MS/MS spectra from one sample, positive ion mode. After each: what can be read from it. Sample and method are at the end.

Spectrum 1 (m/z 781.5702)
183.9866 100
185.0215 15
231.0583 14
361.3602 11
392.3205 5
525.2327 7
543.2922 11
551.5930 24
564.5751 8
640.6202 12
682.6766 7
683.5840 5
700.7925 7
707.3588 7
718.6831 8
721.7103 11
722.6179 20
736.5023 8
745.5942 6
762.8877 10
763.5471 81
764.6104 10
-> Ion formula probably C40H82N2O10P+. A better scan would help confirm this. tR 2776 s.

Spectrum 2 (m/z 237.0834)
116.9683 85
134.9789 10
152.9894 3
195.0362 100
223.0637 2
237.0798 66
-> Probably not a sample metabolite as such: calcium adduct ion, CaC8H21O3S+. tR 2707 s.

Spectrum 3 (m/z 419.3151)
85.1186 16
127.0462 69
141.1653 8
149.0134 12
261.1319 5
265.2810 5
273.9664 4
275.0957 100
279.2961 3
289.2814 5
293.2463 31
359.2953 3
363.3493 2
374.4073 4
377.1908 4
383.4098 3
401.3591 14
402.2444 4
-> Ion formula probably C26H43O4+. Some main peaks are unassigned, so the spectrum may be mixed. tR 2669 s.

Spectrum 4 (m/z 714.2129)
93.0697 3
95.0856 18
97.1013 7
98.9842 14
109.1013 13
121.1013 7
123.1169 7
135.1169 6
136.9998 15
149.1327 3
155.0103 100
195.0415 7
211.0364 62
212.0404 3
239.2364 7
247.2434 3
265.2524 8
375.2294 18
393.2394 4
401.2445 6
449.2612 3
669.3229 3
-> By mass alone: 109.1013 C8H13+, 97.1013 C7H13+, 95.0856 C7H11+. tR 2721 s.

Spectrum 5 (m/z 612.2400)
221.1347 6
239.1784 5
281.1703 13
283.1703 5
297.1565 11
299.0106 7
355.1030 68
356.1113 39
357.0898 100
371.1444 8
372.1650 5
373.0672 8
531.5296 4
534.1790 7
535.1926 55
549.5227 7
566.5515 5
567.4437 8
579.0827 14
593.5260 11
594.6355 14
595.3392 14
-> Likely siloxane background ion. A better scan would help confirm this. tR 2682 s.

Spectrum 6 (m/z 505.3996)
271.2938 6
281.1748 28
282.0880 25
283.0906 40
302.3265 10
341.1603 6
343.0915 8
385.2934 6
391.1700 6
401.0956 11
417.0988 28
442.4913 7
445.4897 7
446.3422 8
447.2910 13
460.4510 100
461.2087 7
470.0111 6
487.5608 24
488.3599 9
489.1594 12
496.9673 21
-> Ion formula probably C30H53N2O4+. Another ion of the same compound would help confirm this. Some main peaks are unassigned, so the spectrum may be mixed. tR 2671 s.

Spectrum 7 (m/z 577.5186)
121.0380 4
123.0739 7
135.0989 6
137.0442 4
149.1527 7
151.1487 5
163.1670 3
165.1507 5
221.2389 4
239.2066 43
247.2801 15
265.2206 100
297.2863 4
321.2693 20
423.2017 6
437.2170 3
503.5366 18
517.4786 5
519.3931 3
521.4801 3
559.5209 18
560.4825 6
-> Ion formula C37H69O4+; adduct and structure open. A better scan would help confirm this. tR 2746 s.

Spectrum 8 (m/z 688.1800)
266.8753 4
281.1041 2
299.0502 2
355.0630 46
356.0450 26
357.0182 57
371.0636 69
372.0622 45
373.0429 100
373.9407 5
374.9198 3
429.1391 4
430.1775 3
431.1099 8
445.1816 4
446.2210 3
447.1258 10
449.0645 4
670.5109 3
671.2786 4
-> Likely siloxane background ion. A better scan would help confirm this. tR 2727 s.

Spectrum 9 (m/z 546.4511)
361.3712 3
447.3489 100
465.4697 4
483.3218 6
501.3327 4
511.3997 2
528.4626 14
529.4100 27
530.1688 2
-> Ranked ion formulas (unconfirmed): C34H60NO4+ (30% of fragment height). tR 2657 s.

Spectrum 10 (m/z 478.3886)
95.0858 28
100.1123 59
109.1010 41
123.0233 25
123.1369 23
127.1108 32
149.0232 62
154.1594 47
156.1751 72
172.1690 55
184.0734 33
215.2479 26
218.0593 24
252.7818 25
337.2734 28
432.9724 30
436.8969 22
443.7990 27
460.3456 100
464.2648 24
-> By mass alone: 156.1751 C10H22N+, 154.1594 C10H20N+, 100.1123 C6H14N+. tR 2679 s.

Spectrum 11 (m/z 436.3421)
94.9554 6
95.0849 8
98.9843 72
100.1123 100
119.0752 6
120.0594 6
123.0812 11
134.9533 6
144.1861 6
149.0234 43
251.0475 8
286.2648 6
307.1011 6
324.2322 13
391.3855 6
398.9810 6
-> By mass alone: 123.0812 C8H11O+, 100.1123 C6H14N+, 95.0849 C7H11+. tR 2717 s.

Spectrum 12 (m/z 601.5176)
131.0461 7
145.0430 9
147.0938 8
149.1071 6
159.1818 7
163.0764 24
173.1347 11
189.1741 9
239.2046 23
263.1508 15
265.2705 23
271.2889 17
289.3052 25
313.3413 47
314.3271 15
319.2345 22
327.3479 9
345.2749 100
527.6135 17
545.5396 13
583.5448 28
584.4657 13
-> Ion formula C39H69O4+; adduct and structure open. A better scan would help confirm this. Some main peaks are unassigned, so the spectrum may be mixed. tR 2681 s.

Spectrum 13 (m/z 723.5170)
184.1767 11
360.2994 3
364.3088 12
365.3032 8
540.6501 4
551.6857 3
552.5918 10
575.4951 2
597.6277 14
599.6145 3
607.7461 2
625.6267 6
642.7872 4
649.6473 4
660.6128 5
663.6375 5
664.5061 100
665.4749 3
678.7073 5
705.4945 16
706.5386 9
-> Ion formula probably C38H76O10P+. Another ion of the same compound would help confirm this. tR 2777 s.

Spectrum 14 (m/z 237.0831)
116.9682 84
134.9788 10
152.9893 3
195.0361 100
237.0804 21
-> Probably not a sample metabolite as such: calcium adduct ion, CaC8H21O3S+. tR 2770 s.

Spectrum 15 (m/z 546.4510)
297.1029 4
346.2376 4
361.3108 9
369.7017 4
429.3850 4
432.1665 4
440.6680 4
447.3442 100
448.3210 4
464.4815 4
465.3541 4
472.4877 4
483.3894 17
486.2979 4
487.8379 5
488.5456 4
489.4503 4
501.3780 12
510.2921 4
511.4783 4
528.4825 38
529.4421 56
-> Ion formula probably C34H60NO4+. A better scan would help confirm this. tR 2725 s.

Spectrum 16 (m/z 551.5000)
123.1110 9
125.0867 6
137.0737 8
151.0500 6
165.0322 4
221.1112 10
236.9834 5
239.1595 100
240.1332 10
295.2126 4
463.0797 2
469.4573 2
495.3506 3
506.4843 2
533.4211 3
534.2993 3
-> Ion formula C35H67O4+; adduct and structure open. A better scan would help confirm this. tR 2762 s.

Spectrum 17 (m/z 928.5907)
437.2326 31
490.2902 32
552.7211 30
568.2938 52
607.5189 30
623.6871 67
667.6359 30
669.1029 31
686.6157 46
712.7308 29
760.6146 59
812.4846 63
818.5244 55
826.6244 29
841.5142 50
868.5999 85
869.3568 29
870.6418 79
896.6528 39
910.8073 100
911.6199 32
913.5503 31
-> Ion formula probably C49H87NO13P+. tR 2779 s.

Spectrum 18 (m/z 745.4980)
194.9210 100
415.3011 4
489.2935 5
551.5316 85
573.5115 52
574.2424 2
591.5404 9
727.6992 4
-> Ion formula probably C38H75NaO10P+. Class: Glycerophospholipids. A better scan would help confirm this. tR 2774 s.

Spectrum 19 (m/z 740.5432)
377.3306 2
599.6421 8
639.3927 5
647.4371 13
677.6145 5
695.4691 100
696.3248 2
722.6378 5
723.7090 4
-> Ion formula probably C38H79NO10P+. Another ion of the same compound would help confirm this. tR 2769 s.

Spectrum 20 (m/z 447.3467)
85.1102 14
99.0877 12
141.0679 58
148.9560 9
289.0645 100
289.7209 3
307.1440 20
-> Ion formula probably C28H47O4+. A better scan would help confirm this. Some main peaks are unassigned, so the spectrum may be mixed. tR 2720 s.

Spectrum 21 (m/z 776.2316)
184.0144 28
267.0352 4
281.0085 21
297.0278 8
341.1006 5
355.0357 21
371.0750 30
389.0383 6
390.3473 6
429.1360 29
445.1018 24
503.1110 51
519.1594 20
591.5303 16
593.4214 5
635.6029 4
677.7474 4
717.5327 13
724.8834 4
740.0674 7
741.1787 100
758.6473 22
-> Likely siloxane background ion. A better scan would help confirm this. tR 2684 s.

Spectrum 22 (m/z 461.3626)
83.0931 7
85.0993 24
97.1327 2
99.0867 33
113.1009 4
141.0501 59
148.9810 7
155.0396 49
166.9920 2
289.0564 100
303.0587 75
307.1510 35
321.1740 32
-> Ion formula probably C29H49O4+. Another ion of the same compound would help confirm this. Some main peaks are unassigned, so the spectrum may be mixed. tR 2740 s.

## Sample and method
Species: Mus musculus
Instrument: LTQ Orbitrap Velos
Treatment: mock infection (PBS)
Method: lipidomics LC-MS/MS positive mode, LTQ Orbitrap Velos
Material: lung
Time: 4 days
Data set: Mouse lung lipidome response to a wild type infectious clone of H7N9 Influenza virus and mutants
